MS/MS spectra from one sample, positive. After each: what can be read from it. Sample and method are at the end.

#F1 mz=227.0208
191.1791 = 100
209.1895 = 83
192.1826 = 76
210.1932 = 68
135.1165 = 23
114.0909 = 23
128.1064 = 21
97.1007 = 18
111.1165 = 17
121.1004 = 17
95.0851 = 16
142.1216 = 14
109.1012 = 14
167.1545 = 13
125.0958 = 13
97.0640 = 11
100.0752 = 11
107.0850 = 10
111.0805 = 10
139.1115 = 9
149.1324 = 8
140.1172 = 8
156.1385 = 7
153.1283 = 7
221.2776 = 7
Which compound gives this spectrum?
Unassigned. Elutes at 25.5 min.

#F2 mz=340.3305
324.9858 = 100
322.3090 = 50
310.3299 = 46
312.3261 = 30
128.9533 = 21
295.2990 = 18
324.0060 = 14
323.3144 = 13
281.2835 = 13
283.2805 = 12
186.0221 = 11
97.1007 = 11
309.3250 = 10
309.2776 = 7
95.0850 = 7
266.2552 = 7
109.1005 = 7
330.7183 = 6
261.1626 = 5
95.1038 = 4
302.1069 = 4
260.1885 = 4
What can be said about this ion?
By mass alone: 109.1005 C8H13+, 97.1007 C7H13+, 95.0850 C7H11+. Elutes at 25.6 min.

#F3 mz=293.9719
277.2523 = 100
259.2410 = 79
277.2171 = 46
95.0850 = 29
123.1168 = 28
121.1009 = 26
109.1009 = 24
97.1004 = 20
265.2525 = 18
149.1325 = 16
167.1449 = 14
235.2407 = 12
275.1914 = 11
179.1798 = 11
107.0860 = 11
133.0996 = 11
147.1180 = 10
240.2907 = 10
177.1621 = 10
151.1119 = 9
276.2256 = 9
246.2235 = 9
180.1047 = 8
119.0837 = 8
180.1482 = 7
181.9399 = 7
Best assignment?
Not annotated. Elutes at 25.6 min.

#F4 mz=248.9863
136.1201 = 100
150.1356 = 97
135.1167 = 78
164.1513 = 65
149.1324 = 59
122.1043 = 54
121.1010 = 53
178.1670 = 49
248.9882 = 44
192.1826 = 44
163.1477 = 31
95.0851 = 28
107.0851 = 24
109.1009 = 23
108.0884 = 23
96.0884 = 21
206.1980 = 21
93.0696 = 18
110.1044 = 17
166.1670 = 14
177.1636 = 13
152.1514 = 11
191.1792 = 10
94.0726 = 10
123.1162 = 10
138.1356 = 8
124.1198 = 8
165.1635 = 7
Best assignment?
Not annotated. Elutes at 25.7 min.

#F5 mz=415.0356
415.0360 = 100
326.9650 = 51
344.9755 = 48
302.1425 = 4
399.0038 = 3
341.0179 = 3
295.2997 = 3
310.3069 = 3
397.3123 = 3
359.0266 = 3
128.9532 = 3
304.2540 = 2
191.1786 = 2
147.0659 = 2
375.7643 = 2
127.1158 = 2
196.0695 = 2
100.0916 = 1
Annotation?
Reads as inorganic or metal-containing ion. (p = 0.80). Elutes at 25.7 min.

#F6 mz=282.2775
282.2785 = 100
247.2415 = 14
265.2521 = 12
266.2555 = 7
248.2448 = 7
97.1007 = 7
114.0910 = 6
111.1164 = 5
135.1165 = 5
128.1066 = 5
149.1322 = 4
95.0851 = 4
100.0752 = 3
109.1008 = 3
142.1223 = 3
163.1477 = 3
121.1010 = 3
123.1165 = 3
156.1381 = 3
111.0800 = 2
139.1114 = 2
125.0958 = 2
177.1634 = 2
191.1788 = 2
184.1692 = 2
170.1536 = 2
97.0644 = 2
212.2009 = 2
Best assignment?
Tentatively the lipid FA 18:1 amide (C18H35NO, [M+H]+). (p = 0.55). Elutes at 25.8 min.
Peak assignments: 95.0851 C7H11+ | 97.0644 C6H9O+ | 97.1007 C7H13+ | 100.0752 C5H10NO+ | 109.1008 C8H13+ | 111.0800 C7H11O+ | 111.1164 C8H15+ | 114.0910 C6H12NO+ | 121.1010 C9H13+ | 123.1165 C9H15+ | 125.0958 C8H13O+ | 128.1066 C7H14NO+ | 135.1165 C10H15+ | 139.1114 C9H15O+ | 142.1223 C8H16NO+ | 149.1322 C11H17+ | 156.1381 C9H18NO+ | 170.1536 C10H20NO+ | 184.1692 C11H22NO+ | 212.2009 C13H26NO+ | 247.2415 C18H31+ | 265.2521 C18H33O+ | 282.2785 C18H36NO+ precursor

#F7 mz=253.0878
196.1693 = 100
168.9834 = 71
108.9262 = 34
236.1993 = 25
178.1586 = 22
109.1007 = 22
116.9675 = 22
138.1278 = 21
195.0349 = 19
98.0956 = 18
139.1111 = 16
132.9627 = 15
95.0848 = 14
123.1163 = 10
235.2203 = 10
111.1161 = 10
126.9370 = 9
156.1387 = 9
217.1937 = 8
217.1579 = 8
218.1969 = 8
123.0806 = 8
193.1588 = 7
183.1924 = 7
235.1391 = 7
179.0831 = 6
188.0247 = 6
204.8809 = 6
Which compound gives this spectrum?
By mass alone: 123.1163 C9H15+, 123.0806 C8H11O+, 111.1161 C8H15+, 109.1007 C8H13+, 95.0848 C7H11+. Elutes at 26.0 min.

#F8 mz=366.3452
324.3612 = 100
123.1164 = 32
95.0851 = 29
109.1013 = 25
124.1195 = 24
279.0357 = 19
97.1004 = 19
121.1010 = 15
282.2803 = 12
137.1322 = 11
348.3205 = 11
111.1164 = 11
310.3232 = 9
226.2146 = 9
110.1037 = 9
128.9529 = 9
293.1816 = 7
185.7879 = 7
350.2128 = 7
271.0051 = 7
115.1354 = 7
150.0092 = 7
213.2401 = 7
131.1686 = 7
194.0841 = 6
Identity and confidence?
By mass alone: 137.1322 C10H17+, 123.1164 C9H15+, 121.1010 C9H13+, 111.1164 C8H15+, 109.1013 C8H13+, 97.1004 C7H13+, 95.0851 C7H11+. Elutes at 26.2 min.

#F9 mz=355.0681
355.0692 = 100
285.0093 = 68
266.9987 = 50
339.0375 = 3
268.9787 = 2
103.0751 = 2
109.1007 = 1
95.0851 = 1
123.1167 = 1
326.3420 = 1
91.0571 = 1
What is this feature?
Reads as siloxane background ion. (p = 0.95). Elutes at 26.2 min.

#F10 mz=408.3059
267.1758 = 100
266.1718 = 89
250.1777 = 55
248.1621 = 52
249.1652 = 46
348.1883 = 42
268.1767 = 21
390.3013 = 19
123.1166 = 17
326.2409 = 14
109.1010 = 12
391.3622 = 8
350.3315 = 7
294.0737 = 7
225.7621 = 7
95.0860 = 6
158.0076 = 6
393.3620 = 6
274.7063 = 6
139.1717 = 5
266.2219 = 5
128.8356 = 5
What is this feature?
By mass alone: 123.1166 C9H15+, 109.1010 C8H13+, 95.0860 C7H11+. Elutes at 26.4 min.

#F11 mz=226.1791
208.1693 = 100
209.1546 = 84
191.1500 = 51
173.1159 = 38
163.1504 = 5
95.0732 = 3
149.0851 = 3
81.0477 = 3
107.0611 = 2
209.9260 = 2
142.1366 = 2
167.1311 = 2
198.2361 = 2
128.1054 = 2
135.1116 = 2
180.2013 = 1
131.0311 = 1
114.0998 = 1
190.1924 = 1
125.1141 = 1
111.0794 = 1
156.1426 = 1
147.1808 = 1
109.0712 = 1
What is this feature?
Ion formula C13H24NO2+; adduct and structure open. This scan alone may not settle the call. Elutes at 26.4 min.

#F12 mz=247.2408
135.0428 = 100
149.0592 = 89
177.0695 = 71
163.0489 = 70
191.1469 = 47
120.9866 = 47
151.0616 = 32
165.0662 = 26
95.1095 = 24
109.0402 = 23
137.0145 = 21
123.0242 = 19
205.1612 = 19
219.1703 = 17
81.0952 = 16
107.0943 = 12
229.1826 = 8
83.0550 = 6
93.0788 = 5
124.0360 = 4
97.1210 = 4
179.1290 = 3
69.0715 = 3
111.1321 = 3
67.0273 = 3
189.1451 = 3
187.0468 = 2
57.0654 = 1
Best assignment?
Ion formula C18H31+; adduct and structure open. This scan alone may not settle the call. Much of the strong signal is not assigned to this ion. Elutes at 26.5 min.

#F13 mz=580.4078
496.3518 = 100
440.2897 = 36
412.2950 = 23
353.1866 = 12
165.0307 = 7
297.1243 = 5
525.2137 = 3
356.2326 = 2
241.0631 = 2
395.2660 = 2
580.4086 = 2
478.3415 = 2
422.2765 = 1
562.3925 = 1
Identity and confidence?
Tentative composition C35H54N3O4+. (p = 0.64). Elutes at 26.7 min.
Peak assignments: 297.1243 C17H17N2O3+ | 353.1866 C21H25N2O3+ | 412.2950 C25H38N3O2+ | 440.2897 C26H38N3O3+ | 496.3518 C30H46N3O3+ | 580.4086 C35H54N3O4+ precursor

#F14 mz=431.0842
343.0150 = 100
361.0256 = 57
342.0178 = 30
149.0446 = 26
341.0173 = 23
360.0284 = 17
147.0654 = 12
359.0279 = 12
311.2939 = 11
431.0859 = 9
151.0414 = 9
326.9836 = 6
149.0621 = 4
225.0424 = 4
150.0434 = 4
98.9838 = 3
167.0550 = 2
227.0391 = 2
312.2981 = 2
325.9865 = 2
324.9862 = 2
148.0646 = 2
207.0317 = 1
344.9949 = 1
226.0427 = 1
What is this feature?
Reads as metal adduct ion. (p = 0.54). Elutes at 27.1 min.

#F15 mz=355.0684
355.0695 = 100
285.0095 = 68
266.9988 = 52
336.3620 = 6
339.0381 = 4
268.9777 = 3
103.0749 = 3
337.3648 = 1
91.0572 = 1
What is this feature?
Reads as siloxane background ion. (p = 0.95). Elutes at 27.3 min.

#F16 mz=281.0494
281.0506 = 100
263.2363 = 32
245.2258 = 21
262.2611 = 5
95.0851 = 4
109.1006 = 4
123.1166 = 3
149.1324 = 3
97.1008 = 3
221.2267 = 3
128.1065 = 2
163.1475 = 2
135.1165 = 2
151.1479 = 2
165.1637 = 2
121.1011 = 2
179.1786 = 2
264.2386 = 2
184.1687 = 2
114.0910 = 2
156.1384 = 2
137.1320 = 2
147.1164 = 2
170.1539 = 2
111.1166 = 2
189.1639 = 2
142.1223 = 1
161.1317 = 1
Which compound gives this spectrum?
No annotation. Elutes at 27.5 min.

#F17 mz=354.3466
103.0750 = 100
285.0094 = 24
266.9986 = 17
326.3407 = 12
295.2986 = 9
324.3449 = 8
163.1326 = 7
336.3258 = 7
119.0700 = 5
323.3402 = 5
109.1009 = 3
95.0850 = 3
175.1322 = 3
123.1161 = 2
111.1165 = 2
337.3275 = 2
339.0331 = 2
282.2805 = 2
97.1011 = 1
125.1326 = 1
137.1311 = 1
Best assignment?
By mass alone: 119.0700 C5H11O3+, 103.0750 C5H11O2+. Elutes at 27.6 min.

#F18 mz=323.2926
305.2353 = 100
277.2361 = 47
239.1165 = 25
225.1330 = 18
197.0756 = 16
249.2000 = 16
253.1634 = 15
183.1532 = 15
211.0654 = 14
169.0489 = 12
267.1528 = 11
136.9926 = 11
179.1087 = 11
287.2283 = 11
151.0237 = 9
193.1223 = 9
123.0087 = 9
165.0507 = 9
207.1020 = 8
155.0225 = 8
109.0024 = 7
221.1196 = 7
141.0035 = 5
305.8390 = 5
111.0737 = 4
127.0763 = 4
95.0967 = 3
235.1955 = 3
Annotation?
Ion formula C21H39O2+; adduct and structure open. This scan alone may not settle the call. Much of the strong signal is not assigned to this ion. Elutes at 27.7 min.

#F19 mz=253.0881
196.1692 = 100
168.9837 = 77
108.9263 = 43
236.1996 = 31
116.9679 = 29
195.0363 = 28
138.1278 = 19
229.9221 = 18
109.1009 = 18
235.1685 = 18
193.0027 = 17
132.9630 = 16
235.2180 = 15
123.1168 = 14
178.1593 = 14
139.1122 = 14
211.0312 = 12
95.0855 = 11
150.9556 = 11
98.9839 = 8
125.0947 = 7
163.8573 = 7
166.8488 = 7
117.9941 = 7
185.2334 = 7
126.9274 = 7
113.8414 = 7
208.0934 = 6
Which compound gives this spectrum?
By mass alone: 139.1122 C9H15O+, 123.1168 C9H15+, 109.1009 C8H13+, 95.0855 C7H11+. Elutes at 27.9 min.

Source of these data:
Organism: Homo sapiens
Acquired on: LTQ Orbitrap Velos
Study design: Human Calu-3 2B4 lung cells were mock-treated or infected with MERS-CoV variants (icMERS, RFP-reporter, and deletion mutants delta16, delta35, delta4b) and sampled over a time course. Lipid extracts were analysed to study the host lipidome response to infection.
Time: 24 hours
Method: lipidomics, positive mode
Treatment: mock infection
Material: Calu-3 2B4 cells
Project: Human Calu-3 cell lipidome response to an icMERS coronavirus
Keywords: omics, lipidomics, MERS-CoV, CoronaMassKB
